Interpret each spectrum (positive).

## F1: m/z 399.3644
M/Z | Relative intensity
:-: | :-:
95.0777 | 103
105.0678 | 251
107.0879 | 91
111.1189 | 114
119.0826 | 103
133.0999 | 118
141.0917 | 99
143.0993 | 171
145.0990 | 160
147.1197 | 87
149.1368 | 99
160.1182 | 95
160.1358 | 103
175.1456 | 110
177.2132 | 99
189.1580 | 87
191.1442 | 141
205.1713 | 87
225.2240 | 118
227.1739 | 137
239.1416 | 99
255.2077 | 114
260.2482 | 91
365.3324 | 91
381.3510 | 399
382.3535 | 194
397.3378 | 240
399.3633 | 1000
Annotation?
Ion formula probably C28H47O+. It comes off at 8.2 min.

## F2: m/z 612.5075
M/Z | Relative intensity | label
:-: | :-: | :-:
97.1013 | 13 | 
117.0875 | 25 | 
133.0856 | 52 | 
141.1166 | 16 | 
177.1134 | 57 | 
221.1384 | 48 | 
225.2554 | 16 | 
259.1747 | 13 | 
265.1609 | 21 | C12H25O6+
269.2807 | 18 | C18H37O+
283.1780 | 13 | 
295.1559 | 19 | 
309.1946 | 31 | 
313.3089 | 44 | C20H41O2+
327.1969 | 15 | 
353.2213 | 13 | 
357.3355 | 78 | 
358.3371 | 16 | 
371.2277 | 105 | C16H35O9+
372.2313 | 39 | 
551.4448 | 19 | C30H63O8+ loss of C2H7NO
595.4761 | 421 | C32H67O9+ loss of NH3
596.4794 | 199 | 
597.4824 | 47 | 
598.4966 | 21 | 
609.4627 | 14 | 
610.4536 | 16 | 
612.5029 | 1000 | C32H70NO9+ (precursor)
Which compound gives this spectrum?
[M+NH4]+ of C32H66O9; a weak lead is CCCCCCCCCCCCCCCCOCCOCCOCCOCCOCCOCCOCCOCCO or something close to it. Confidence 0.55. It comes off at 7.9 min.
Structure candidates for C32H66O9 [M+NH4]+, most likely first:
  CCCCCCCCCCCCCCCCOCCOCCOCCOCCOCCOCCOCCOCCO (0.55)
  not listed (0.45)

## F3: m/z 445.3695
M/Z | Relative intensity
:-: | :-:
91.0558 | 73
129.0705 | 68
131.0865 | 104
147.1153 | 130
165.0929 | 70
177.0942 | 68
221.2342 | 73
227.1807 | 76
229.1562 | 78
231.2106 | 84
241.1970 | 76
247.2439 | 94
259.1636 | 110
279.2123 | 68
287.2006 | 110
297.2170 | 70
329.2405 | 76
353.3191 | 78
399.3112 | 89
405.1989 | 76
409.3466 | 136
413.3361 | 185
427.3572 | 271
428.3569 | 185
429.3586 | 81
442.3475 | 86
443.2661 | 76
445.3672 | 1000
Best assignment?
Ion formula probably C29H49O3+. It comes off at 8.0 min.

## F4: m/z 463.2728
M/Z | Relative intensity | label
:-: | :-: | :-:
93.0723 | 45 | 
95.0509 | 45 | 
95.0858 | 58 | C7H11+
123.0452 | 39 | 
132.9942 | 39 | 
137.1329 | 43 | C10H17+
141.1270 | 38 | 
145.1090 | 41 | 
151.0967 | 41 | C6H15O4+
153.0521 | 45 | 
166.0931 | 38 | 
173.1539 | 70 | C10H21O2+
191.1870 | 39 | 
199.1703 | 39 | 
223.0982 | 38 | 
238.1768 | 50 | 
248.0665 | 38 | 
255.2139 | 38 | 
258.0744 | 41 | 
308.2412 | 39 | 
362.3340 | 55 | 
363.3372 | 84 | 
367.3516 | 43 | 
383.3129 | 1000 | C21H44NaO4+ loss of SO3
384.3142 | 319 | 
445.3778 | 48 | 
461.3189 | 106 | 
463.2660 | 103 | C21H44NaO7S+ (precursor)
What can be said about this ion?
[M+Na]+ of C21H44O7S; a weak lead is 2-[2-(2-pentadecoxyethoxy)ethoxy]ethyl hydrogen sulfate, CCCCCCCCCCCCCCCOCCOCCOCCOS(=O)(=O)O or something close to it. A better scan would help confirm this. Confidence 0.58. It comes off at 7.9 min.
Structure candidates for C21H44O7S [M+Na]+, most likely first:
  2-[2-(2-pentadecoxyethoxy)ethoxy]ethyl hydrogen sulfate, CCCCCCCCCCCCCCCOCCOCCOCCOS(=O)(=O)O (0.58)
  not listed (0.42)

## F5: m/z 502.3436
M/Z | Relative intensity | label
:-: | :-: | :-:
107.0527 | 29 | 
109.0638 | 37 | 
119.0876 | 29 | 
126.9893 | 29 | 
134.9598 | 30 | 
141.1578 | 30 | 
155.0983 | 32 | 
167.1044 | 28 | 
169.0947 | 29 | 
173.1314 | 28 | 
175.0229 | 47 | C6H7O6+
195.1225 | 78 | C8H19O5+
263.1205 | 27 | 
277.1096 | 27 | 
277.2486 | 33 | 
300.3195 | 29 | 
313.2889 | 30 | 
381.3046 | 30 | 
405.3566 | 1000 | C23H49O5+ loss of H3NO3S
406.3582 | 233 | 
407.3620 | 34 | 
423.3802 | 30 | 
445.3592 | 28 | 
463.3130 | 40 | 
499.3412 | 56 | 
499.4875 | 44 | 
500.3348 | 48 | 
500.3779 | 39 | 
Identity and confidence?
[M+NH4]+ of C23H48O8S; a weak lead is CCCCCCCCCCCCCCCOCCOCCOCCOCCOS(=O)(=O)O or something close to it. A better scan would help confirm this. Confidence 0.59. It comes off at 8.0 min.
Structure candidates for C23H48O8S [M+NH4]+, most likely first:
  CCCCCCCCCCCCCCCOCCOCCOCCOCCOS(=O)(=O)O (0.59)
  not listed (0.41)

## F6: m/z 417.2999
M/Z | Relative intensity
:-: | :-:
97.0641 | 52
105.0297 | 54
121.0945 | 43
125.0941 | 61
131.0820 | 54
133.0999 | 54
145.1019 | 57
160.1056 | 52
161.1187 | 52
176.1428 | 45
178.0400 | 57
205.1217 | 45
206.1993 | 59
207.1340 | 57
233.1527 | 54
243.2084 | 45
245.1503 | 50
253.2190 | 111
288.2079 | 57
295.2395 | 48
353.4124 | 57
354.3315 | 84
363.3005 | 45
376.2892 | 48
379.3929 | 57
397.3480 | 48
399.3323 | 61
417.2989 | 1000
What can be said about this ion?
Ion formula probably C24H42NaO4+. This ion alone may not settle the call. It comes off at 8.0 min.

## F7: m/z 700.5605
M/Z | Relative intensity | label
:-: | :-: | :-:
133.0854 | 32 | C6H13O3+
137.1329 | 11 | C10H17+
155.1799 | 9 | C11H23+
177.1100 | 36 | C8H17O4+
205.1440 | 9 | C10H21O4+
221.1387 | 18 | C10H21O5+
223.0744 | 12 | 
265.1608 | 25 | C12H25O6+
309.1916 | 22 | 
313.3095 | 45 | C20H41O2+
314.3178 | 16 | 
353.2158 | 9 | C16H33O8+
357.3341 | 32 | C22H45O3+
358.3412 | 15 | 
372.2306 | 9 | 
415.2387 | 10 | 
459.2773 | 46 | C20H43O11+
462.2379 | 9 | 
595.4779 | 11 | C32H67O9+ loss of C4H11NO2
639.5116 | 14 | 
640.4843 | 10 | 
683.5307 | 135 | C36H75O11+ loss of NH3
684.5324 | 74 | 
685.5330 | 18 | 
686.5458 | 9 | 
697.5058 | 11 | 
698.5190 | 17 | 
700.5559 | 1000 | C36H78NO11+ (precursor)
Best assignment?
C36H78NO11+; most likely C36H74O11 as [M+NH4]+. No structure assigned. A better scan would help confirm this. Confidence 0.71. It comes off at 7.9 min.
Structure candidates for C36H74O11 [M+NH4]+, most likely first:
  CCCCCCCCCCCCCCCCOCCOCCOCCOCCOCCOCCOCCOCCOCCOCCO (0.30)
  not listed (0.70)

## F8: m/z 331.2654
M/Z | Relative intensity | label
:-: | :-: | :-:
91.0559 | 77 | 
105.0336 | 326 | C7H5O+
106.0359 | 80 | 
117.0653 | 80 | 
119.0877 | 73 | 
125.0652 | 92 | 
129.0682 | 77 | C10H9+
131.0854 | 92 | C10H11+
149.0590 | 1000 | C9H9O2+ loss of C13H26
155.1082 | 92 | 
163.1467 | 77 | C12H19+ loss of C10H16O2
188.1148 | 77 | 
189.1263 | 84 | C13H17O+ loss of C9H18O
190.1712 | 77 | 
198.1392 | 96 | 
211.1570 | 80 | 
213.1554 | 96 | 
215.1768 | 80 | C16H23+ loss of C6H12O2
217.0397 | 73 | 
227.2038 | 77 | 
240.2745 | 84 | 
247.1938 | 107 | 
259.0051 | 84 | 
289.2114 | 77 | C19H29O2+ loss of C3H6
291.2337 | 73 | C19H31O2+ loss of C3H4
295.2448 | 77 | 
312.3466 | 77 | 
331.2616 | 272 | C22H35O2+ (precursor)
Best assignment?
Ion formula probably C22H35O2+. A better scan would help confirm this. Confidence 0.79. It comes off at 8.2 min.

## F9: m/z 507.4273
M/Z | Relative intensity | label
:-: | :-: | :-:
94.0630 | 40 | 
123.0829 | 70 | 
125.0943 | 43 | C8H13O+
133.0870 | 113 | 
141.1721 | 41 | 
142.9995 | 43 | 
149.0946 | 56 | C10H13O+
155.1107 | 40 | 
155.1776 | 54 | C11H23+
177.1143 | 114 | 
193.1581 | 40 | 
194.1265 | 43 | 
195.1252 | 40 | 
205.0474 | 45 | 
209.1610 | 49 | 
221.1419 | 60 | 
225.1586 | 64 | 
225.2550 | 78 | C16H33+
227.1919 | 41 | 
239.1493 | 40 | 
283.1748 | 181 | C12H27O7+
365.1411 | 45 | 
390.2129 | 49 | 
427.3394 | 1000 | C25H47O5+ loss of C3H12O2
428.3445 | 218 | 
429.3366 | 60 | 
505.3498 | 49 | 
507.4245 | 229 | C28H59O7+ (precursor)
Which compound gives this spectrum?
Ion formula probably C28H59O7+. This ion alone may not settle the call. Confidence 0.83. It comes off at 8.0 min.

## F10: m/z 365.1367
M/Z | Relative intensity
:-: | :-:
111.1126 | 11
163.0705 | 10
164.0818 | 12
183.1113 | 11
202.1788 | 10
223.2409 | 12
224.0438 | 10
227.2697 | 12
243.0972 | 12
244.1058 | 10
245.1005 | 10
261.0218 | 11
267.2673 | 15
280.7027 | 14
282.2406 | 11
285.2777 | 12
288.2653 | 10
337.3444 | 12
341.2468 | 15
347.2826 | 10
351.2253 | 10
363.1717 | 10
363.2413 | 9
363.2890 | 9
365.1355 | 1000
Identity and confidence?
Ion formula C20H22NaO5+; adduct and structure open. This ion alone may not settle the call. It comes off at 8.2 min.

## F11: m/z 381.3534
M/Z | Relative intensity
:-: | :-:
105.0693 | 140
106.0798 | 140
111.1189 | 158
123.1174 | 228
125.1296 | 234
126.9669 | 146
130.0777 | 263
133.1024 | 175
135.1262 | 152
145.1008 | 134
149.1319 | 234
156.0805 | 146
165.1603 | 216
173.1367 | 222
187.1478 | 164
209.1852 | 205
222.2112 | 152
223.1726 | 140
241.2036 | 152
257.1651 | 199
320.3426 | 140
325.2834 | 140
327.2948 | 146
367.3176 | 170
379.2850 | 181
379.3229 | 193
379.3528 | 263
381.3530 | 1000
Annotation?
Ion formula probably C28H45+. A better scan would help confirm this. It comes off at 8.2 min.

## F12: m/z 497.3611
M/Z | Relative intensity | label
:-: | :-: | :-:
103.0421 | 67 | 
119.0832 | 73 | 
131.0818 | 67 | 
189.0867 | 73 | C10H14NaO2+
191.1787 | 67 | C14H23+
217.1157 | 77 | 
223.0903 | 89 | C10H16NaO4+
225.1850 | 67 | C14H25O2+
241.1041 | 70 | 
242.1519 | 70 | 
253.1312 | 73 | 
277.2087 | 67 | 
311.1876 | 67 | 
341.3016 | 141 | C21H41O3+ loss of C9H9NaO
379.2606 | 144 | C24H36NaO2+ loss of C6H14O2
381.2755 | 620 | C24H38NaO2+ loss of C6H12O2
382.2826 | 300 | 
383.2805 | 115 | 
395.2857 | 112 | C25H40NaO2+ loss of C5H10O2
419.2497 | 105 | 
438.3121 | 112 | 
439.3165 | 425 | 
440.3279 | 156 | 
477.4346 | 77 | 
478.3809 | 86 | 
494.4012 | 141 | 
495.3618 | 112 | 
497.3577 | 1000 | C30H50NaO4+ (precursor)
What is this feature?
Ion formula probably C30H50NaO4+. This ion alone may not settle the call. Confidence 0.69. It comes off at 7.9 min.

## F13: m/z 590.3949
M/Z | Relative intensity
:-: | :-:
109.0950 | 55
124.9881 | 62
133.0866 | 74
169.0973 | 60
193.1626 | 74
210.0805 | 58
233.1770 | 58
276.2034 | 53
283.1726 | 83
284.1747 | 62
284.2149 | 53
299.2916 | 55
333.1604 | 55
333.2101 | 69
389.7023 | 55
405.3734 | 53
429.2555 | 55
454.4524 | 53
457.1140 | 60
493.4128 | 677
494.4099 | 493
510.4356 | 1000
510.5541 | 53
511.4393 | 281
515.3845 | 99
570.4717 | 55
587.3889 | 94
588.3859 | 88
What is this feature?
Ion formula probably C27H60NO10S+. A better scan would help confirm this. It comes off at 8.2 min.

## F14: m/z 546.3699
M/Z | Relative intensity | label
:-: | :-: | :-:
110.0983 | 54 | 
114.0939 | 48 | 
124.0465 | 50 | 
133.0823 | 58 | 
135.0407 | 46 | 
143.1064 | 48 | C8H15O2+
165.0927 | 48 | C7H17O2S+
179.1454 | 46 | 
199.1536 | 52 | 
239.1482 | 89 | C10H23O6+
240.1603 | 72 | C13H22NO3+
267.1872 | 52 | 
309.2686 | 58 | 
341.2945 | 54 | 
361.3295 | 48 | C21H45O4+ loss of C4H11NO5S
449.3836 | 1000 | C25H53O6+ loss of H3NO3S
450.3890 | 261 | 
450.4722 | 60 | 
451.3857 | 87 | 
451.4180 | 46 | 
466.4104 | 464 | 
467.3513 | 46 | C24H51O8+ loss of CH5NOS
467.4061 | 124 | 
471.3753 | 62 | 
491.1307 | 46 | 
526.4868 | 46 | 
543.3945 | 70 | 
544.4369 | 54 | 
What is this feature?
C25H56NO9S+; most likely C25H52O9S as [M+NH4]+. No structure assigned. Confidence 0.83. It comes off at 8.1 min.
Structure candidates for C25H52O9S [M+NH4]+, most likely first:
  CCCCCCCCCCCCCCCOCCOCCOCCOCCOCCOS(=O)(=O)O (0.54)
  not listed (0.46)

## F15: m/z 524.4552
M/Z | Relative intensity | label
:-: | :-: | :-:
133.0851 | 133 | 
134.0902 | 28 | 
177.1125 | 109 | 
221.1379 | 43 | 
265.1616 | 22 | 
283.1758 | 279 | 
284.1759 | 37 | 
313.3086 | 86 | 
357.3343 | 47 | 
419.3705 | 24 | 
507.4246 | 1000 | C28H59O7+ loss of NH3
508.4276 | 365 | 
509.4311 | 91 | 
510.4325 | 22 | 
524.4517 | 313 | C28H62NO7+ (precursor)
Annotation?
[M+NH4]+ of C28H58O7; a weak lead is CCCCCCCCCCCCCCCCOCCOCCOCCOCCOCCOCCO or something close to it. Class: Organooxygen compounds. Confidence 0.52. It comes off at 8.0 min.
Structure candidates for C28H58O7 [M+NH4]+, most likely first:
  CCCCCCCCCCCCCCCCOCCOCCOCCOCCOCCOCCO (0.52)
  not listed (0.48)

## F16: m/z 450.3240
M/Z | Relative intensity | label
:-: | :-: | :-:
80.1162 | 42 | 
105.0336 | 321 | C7H5O+
109.0618 | 40 | 
111.0826 | 40 | 
112.1209 | 39 | 
147.1184 | 44 | 
149.0592 | 609 | C9H9O2+
150.0636 | 56 | 
153.0497 | 40 | 
155.1082 | 39 | 
167.1070 | 42 | C10H15O2+
182.8773 | 39 | 
195.1239 | 39 | 
199.1713 | 70 | 
210.1151 | 46 | 
211.0961 | 126 | C11H15O4+
213.1147 | 39 | 
223.2006 | 86 | 
261.9993 | 40 | 
267.2320 | 1000 | C17H31O2+ loss of C9H13NO3
268.2346 | 100 | 
269.2411 | 61 | 
337.2804 | 42 | 
365.1334 | 47 | 
405.3483 | 114 | 
406.3599 | 61 | 
413.3916 | 42 | 
433.2096 | 46 | 
Best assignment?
C26H44NO5+; most likely C26H40O5 as [M+NH4]+. No structure assigned. Confidence 0.80. It comes off at 8.2 min.

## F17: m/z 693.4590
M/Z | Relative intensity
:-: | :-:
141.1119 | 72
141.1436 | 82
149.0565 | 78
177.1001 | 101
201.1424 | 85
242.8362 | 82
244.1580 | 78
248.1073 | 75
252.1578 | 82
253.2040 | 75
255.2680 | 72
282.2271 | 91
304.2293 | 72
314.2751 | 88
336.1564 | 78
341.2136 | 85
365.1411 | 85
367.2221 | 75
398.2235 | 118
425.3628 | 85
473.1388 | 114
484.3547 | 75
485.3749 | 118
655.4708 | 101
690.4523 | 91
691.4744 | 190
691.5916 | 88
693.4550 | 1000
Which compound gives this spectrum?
Ion formula probably C37H66NaO10+. This ion alone may not settle the call. It comes off at 8.3 min.

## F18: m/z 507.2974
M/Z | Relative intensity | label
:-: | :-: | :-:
95.0859 | 43 | C7H11+
119.0855 | 41 | C9H11+
131.0728 | 41 | 
134.1042 | 45 | 
143.1088 | 55 | 
149.0663 | 51 | 
149.1295 | 43 | 
155.1107 | 43 | 
163.0730 | 53 | 
163.1162 | 41 | 
177.1109 | 43 | C8H17O4+
205.1256 | 45 | C10H21O2S+
215.1952 | 51 | 
224.8928 | 49 | 
265.2504 | 49 | 
290.1826 | 47 | 
334.2417 | 43 | 
405.3533 | 102 | 
406.3525 | 58 | 
422.3786 | 43 | 
427.3399 | 1000 | C23H48NaO5+ loss of SO3
427.4324 | 47 | 
428.3426 | 203 | 
429.3451 | 89 | 
469.3758 | 60 | 
469.4267 | 45 | 
505.3502 | 168 | 
507.2908 | 73 | C23H48NaO8S+ (precursor)
What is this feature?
C23H48NaO8S+; most likely C23H48O8S as [M+Na]+. No structure assigned. A better scan would help confirm this. Confidence 0.73. It comes off at 8.0 min.
Structure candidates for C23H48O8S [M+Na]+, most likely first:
  CCCCCCCCCCCCCCCOCCOCCOCCOCCOS(=O)(=O)O (0.48)
  not listed (0.52)

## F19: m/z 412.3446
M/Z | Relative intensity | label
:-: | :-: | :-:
95.0880 | 21 | 
97.0645 | 195 | C6H9O+
97.0876 | 21 | 
98.0696 | 34 | 
111.0809 | 27 | 
121.1018 | 32 | 
123.0801 | 144 | C8H11O+
124.0838 | 28 | 
133.1022 | 28 | 
141.0909 | 1000 | C8H13O2+
142.0938 | 98 | 
159.1016 | 85 | C8H15O3+
170.1150 | 22 | 
186.9819 | 22 | 
219.2102 | 88 | C16H27+ loss of C8H19NO4
220.2102 | 35 | 
237.2196 | 132 | C16H29O+ loss of C8H17NO3
238.2237 | 25 | 
295.2550 | 21 | 
301.0194 | 22 | 
301.2207 | 24 | 
377.3040 | 198 | C24H41O3+ loss of H2O + NH3
378.3085 | 42 | 
379.3071 | 26 | 
393.3494 | 24 | 
395.3180 | 69 | C24H43O4+ loss of NH3
395.3683 | 22 | 
396.3201 | 58 | 
Identity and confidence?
Ion formula probably C24H46NO4+. A better scan would help confirm this. Confidence 0.72. It comes off at 7.9 min.

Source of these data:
Organism or sample type: Homo sapiens
MS platform: maXis
Material: skin swab
Study: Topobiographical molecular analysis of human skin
